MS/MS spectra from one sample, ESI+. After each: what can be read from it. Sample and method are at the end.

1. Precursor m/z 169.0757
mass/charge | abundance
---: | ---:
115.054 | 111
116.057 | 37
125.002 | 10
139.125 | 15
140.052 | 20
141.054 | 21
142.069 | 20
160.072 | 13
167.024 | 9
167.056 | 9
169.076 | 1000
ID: Ion formula C11H9N2+; adduct and structure open. A better scan would help confirm this. Observed at 2.7 min.

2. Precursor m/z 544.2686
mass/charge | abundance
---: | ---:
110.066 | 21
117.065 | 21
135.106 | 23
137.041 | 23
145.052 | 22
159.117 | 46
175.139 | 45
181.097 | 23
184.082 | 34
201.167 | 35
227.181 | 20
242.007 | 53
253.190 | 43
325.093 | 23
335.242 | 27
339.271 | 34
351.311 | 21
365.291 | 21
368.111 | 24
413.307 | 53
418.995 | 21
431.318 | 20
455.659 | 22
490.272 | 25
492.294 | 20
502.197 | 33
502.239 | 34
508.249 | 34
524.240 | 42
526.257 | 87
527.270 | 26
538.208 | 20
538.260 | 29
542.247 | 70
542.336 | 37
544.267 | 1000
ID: Precursor loses H2O to 526.257, 2 H2O to 508.249. Low-mass fragments fit 159.117 C12H15+, 117.065 C4H9N2O2+. No confident formula. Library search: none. Observed at 4.8 min.

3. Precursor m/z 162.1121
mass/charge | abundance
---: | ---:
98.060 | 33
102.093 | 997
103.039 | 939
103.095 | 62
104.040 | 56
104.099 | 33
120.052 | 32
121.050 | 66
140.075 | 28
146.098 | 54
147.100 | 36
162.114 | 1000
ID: Precursor loses C3H9N to 103.039. Low-mass fragments fit 103.039 C4H7O3+. No confident formula. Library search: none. Observed at 0.3 min.

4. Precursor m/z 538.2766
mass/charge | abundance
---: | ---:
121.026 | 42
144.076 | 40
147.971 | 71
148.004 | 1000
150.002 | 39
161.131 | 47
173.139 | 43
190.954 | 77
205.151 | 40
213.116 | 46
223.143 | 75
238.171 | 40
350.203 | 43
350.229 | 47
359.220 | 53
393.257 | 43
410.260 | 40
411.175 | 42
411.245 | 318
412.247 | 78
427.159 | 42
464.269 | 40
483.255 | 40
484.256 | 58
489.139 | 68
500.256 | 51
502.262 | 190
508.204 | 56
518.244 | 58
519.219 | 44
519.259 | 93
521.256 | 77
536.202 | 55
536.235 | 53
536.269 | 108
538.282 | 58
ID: C26H45NNaO7S+; most likely C26H45NO7S as [M+Na]+. No structure assigned. A better scan would help confirm this. Confidence 0.92. Observed at 4.1 min.
Possible structures for C26H45NO7S [M+Na]+ (probability): taurohyocholic acid, CC(CCC(=O)NCCS(=O)(=O)O)C1CCC2C3C(O)C(O)C4CC(O)CCC4(C)C3CCC12C 0.09 | CC(CCC(=O)NCCS(=O)(=O)O)C1CCC2C3(O)CCC4CC(O)CCC4(C)C3CC(O)C12C 0.04 | CC(CCC(=O)NCCS(=O)(=O)O)C1CCC2C3C(O)CC4CC(O)CCC4(C)C3(O)CCC12C 0.03 | none of these 0.84
Assigned peaks: m/z 121.026 C5H6NaO2+ | m/z 148.004 C2H7NNaO3S+ | m/z 161.131 C12H17+ | m/z 350.229 C18H33NNaO4+ (loss of C8H12O3S) | m/z 521.256 C26H42NaO7S+ (loss of NH3) | m/z 538.282 C26H45NNaO7S+ precursor

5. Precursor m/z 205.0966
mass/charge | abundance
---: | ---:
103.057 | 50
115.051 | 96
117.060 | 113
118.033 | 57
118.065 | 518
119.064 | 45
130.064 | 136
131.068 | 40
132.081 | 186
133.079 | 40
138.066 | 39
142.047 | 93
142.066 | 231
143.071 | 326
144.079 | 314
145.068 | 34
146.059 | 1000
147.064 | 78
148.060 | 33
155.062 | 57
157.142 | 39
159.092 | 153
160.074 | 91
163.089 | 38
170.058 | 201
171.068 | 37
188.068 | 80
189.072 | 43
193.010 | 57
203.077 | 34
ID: Likely Tryptophan, NC(Cc1c[nH]c2ccccc12)C(=O)O (C11H12N2O2, [M+H]+). Likely class: Indoles and derivatives. Confidence 0.71. Observed at 0.8 min.
Possible structures for C11H12N2O2 [M+H]+ (probability): Tryptophan, NC(Cc1c[nH]c2ccccc12)C(=O)O 0.71 | none of these 0.29
Assigned peaks: m/z 115.051 C4H7N2O2+ (loss of C7H6) | m/z 118.065 C8H8N+ (loss of C3H5NO2) | m/z 130.064 C9H8N+ indolylmethyl (quinolinium) | m/z 132.081 C9H10N+ (loss of C2H3NO2) | m/z 142.066 C10H8N+ (loss of CH5NO2) | m/z 146.059 C9H8NO+ (loss of C2H5NO) | m/z 159.092 C10H11N2+ tryptophan immonium | m/z 160.074 C10H10NO+ (loss of CH3NO)

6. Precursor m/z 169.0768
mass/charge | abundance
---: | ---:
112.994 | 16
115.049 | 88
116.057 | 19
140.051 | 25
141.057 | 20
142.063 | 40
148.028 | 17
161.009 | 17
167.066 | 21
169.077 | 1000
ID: Ion formula C11H9N2+; adduct and structure open. A better scan would help confirm this. Observed at 2.5 min.

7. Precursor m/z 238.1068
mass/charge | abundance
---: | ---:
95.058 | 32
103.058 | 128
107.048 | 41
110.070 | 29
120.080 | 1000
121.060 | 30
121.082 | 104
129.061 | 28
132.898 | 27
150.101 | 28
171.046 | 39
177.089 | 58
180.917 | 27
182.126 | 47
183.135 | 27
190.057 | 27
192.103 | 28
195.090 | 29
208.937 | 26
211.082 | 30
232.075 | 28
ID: C12H16NO4+; most likely C12H15NO4 as [M+H]+. No structure assigned. A better scan would help confirm this. Confidence 0.87. Observed at 3.1 min.
Possible structures for C12H15NO4 [M+H]+ (probability): N-lactoyl-phenylalanine, CC(O)C(=O)NC(Cc1ccccc1)C(=O)O 0.18 | none of these 0.82
Assigned peaks: m/z 107.048 C7H7O+ (loss of C5H9NO3) | m/z 120.080 C8H10N+ (loss of C4H6O4)

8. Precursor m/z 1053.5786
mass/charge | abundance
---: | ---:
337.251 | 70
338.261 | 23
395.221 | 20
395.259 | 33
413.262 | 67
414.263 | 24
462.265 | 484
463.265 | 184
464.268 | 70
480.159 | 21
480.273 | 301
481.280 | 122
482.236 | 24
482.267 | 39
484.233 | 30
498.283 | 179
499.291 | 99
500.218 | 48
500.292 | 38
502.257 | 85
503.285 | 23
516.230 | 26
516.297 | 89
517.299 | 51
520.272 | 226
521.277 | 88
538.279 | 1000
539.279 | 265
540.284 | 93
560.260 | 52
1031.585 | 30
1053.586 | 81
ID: Ion formula C52H90N2NaO14S2+; adduct and structure open. Much of the strong signal is not assigned to this ion. Observed at 4.3 min.

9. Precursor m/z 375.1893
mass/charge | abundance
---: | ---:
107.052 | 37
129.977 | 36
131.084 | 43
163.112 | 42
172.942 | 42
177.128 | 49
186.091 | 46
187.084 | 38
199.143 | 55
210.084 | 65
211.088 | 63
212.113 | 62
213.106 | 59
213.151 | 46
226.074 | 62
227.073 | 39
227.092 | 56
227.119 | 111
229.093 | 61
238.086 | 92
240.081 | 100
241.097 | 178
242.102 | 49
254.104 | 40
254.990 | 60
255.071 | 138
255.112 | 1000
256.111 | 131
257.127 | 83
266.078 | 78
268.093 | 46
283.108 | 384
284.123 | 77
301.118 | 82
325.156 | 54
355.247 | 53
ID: Tentative composition C20H27N2O5+. Confidence 0.52. Observed at 4.7 min.
Possible structures for C20H26N2O5 [M+H]+ (probability): CCOC(=O)C=C(Nc1cc2c(cc1OC)c(C)c(C)n2C)C(=O)OCC 0.13 | diethyl 2-(3-oxo-4H-quinoxalin-2-yl)octanedioate, CCOC(=O)CCCCCC(C(=O)OCC)c1nc2ccccc2[nH]c1=O 0.06 | CCOC(=O)C(=CNc1cc2c(C)c(C)n(C)c2cc1OC)C(=O)OCC 0.05 | none of these 0.76
Assigned peaks: m/z 131.084 C10H11+ | m/z 163.112 C11H15O+ | m/z 177.128 C12H17O+ (loss of C8H10N2O4) | m/z 186.091 C12H12NO+ (loss of C8H15NO4) | m/z 199.143 C10H19N2O2+ (loss of C10H8O3) | m/z 227.092 C11H15O5+ (loss of C9H12N2) | m/z 241.097 C14H13N2O2+ (loss of C6H14O3) | m/z 255.112 C15H15N2O2+ (loss of C5H12O3) | m/z 256.111 C19H14N+ (loss of CH13NO5) | m/z 257.127 C15H17N2O2+ (loss of C5H10O3) | m/z 301.118 C16H17N2O4+ (loss of C4H10O)

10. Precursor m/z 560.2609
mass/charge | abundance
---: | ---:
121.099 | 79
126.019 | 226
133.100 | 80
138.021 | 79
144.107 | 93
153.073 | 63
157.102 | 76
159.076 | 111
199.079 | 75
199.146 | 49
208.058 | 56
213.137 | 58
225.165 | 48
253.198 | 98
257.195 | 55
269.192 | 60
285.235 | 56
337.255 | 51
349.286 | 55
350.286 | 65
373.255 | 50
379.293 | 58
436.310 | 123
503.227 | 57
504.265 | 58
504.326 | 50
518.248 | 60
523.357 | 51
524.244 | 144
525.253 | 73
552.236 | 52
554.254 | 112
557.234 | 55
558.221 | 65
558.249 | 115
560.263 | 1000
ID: Precursor loses C2H2O to 518.248. Low-mass fragments fit 159.076 C6H11N2O3+, 157.102 C12H13+, 126.019 C5H4NO3+. No confident formula. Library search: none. Observed at 4.4 min.

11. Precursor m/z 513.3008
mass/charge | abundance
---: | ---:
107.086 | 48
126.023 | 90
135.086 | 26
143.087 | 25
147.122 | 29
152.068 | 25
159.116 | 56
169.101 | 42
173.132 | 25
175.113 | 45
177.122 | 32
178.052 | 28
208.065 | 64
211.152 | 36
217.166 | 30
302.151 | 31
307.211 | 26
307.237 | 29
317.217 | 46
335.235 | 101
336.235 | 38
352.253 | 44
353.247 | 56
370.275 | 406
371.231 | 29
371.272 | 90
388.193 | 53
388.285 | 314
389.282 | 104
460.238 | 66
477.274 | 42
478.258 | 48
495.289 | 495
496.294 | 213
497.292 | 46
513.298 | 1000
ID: Precursor loses H2O to 495.289. Low-mass fragments fit 173.132 C13H17+, 169.101 C13H13+, 159.116 C12H15+, 107.086 C8H11+. No confident formula. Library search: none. Observed at 3.5 min.

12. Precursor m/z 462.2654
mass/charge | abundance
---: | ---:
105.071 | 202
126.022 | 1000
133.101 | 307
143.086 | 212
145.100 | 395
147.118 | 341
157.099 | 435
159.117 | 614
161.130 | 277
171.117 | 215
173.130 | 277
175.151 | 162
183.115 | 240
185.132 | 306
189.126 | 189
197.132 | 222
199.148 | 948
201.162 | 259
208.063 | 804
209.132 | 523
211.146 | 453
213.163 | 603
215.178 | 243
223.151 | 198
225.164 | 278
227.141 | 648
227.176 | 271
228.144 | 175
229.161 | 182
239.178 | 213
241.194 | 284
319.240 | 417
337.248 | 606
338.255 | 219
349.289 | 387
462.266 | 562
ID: Tentative composition C26H40NO4S+. Possibly formed in the source. Confidence 0.64. Observed at 4.1 min.
Assigned peaks: m/z 126.022 C2H8NO3S+ | m/z 133.101 C10H13+ | m/z 145.100 C11H13+ | m/z 159.117 C12H15+ | m/z 171.117 C13H15+ | m/z 175.151 C10H23S+ | m/z 185.132 C14H17+ | m/z 189.126 C13H17O+ | m/z 197.132 C15H17+ | m/z 199.148 C15H19+ | m/z 201.162 C15H21+ | m/z 208.063 C7H14NO4S+ | m/z 209.132 C16H17+ | m/z 211.146 C16H19+ | m/z 213.163 C16H21+ | m/z 215.178 C16H23+ | m/z 223.151 C14H23S+ | m/z 225.164 C17H21+ | m/z 227.141 C16H19O+ | m/z 229.161 C13H25OS+ | m/z 239.178 C18H23+ | m/z 241.194 C18H25+ | m/z 319.240 C24H31+ (loss of C2H9NO4S) | m/z 462.266 C26H40NO4S+ precursor

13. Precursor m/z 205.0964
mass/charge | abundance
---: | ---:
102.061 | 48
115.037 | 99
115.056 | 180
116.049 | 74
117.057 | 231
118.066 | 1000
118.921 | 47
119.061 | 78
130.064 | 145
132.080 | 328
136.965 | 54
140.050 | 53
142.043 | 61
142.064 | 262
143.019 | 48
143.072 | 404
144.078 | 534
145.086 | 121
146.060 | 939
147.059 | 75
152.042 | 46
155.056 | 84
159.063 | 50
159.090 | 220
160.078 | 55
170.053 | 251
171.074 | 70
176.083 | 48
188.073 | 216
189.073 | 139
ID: Tentative composition C11H13N2O2+. A better scan would help confirm this. Confidence 0.90. Observed at 0.9 min.
Possible structures for C11H12N2O2 [M+H]+ (probability): Tryptophan, NC(Cc1c[nH]c2ccccc12)C(=O)O 0.19 | none of these 0.81
Assigned peaks: m/z 116.049 C8H6N+ (loss of C3H7NO2) | m/z 117.057 C8H7N+• | m/z 130.064 C9H8N+ (loss of C2H5NO2) | m/z 132.080 C9H10N+ (loss of C2H3NO2) | m/z 142.064 C10H8N+ (loss of CH5NO2) | m/z 143.072 C10H9N+• | m/z 146.060 C9H8NO+ (loss of C2H5NO) | m/z 159.090 C10H11N2+ (loss of CH2O2)

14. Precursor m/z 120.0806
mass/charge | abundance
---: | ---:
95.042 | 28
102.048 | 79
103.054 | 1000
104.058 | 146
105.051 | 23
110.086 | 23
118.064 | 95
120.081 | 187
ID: Tentative composition C8H10N+. A better scan would help confirm this. Confidence 0.89. Observed at 0.6 min.
Assigned peaks: m/z 103.054 C8H7+ (loss of NH3) | m/z 120.081 C8H10N+ precursor

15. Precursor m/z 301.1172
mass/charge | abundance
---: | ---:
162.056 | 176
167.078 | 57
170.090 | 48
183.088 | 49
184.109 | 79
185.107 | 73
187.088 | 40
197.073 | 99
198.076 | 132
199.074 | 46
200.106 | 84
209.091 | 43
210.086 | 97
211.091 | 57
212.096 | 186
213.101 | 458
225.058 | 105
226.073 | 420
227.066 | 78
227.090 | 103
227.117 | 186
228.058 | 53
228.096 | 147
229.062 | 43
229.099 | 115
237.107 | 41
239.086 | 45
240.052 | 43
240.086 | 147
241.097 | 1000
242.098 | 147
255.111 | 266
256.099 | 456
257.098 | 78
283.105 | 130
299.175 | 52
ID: C16H17N2O4+; most likely C16H16N2O4 as [M+H]+. No structure assigned. A better scan would help confirm this. Confidence 0.90. Observed at 3.3 min.
Assigned peaks: m/z 185.107 C12H13N2+ (loss of C4H4O4) | m/z 198.076 C9H12NO4+ (loss of C7H5N) | m/z 199.074 C13H11O2+ (loss of C3H6N2O2) | m/z 200.106 C13H14NO+ (loss of C3H3NO3) | m/z 209.091 C10H13N2O3+ (loss of C6H4O) | m/z 213.101 C13H13N2O+ (loss of C3H4O3) | m/z 226.073 C13H10N2O2+• | m/z 227.117 C14H15N2O+ (loss of C2H2O3) | m/z 241.097 C14H13N2O2+ (loss of C2H4O2) | m/z 255.111 C15H15N2O2+ (loss of CH2O2)

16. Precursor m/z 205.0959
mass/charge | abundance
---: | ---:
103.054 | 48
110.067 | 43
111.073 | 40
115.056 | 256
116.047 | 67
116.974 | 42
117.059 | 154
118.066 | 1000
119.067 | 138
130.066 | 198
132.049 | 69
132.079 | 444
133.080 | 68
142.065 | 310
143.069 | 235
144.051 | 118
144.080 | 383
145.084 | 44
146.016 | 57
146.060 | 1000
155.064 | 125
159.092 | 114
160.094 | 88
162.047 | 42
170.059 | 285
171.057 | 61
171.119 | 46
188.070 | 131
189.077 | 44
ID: Ion formula C11H13N2O2+; adduct and structure open. A better scan would help confirm this. Observed at 0.8 min.

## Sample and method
Source given for the study: animalia
Acquired on: maXis
Preparation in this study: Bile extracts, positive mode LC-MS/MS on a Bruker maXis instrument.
Method: positive mode LC-MS/MS, maXis
Material: bile
Project: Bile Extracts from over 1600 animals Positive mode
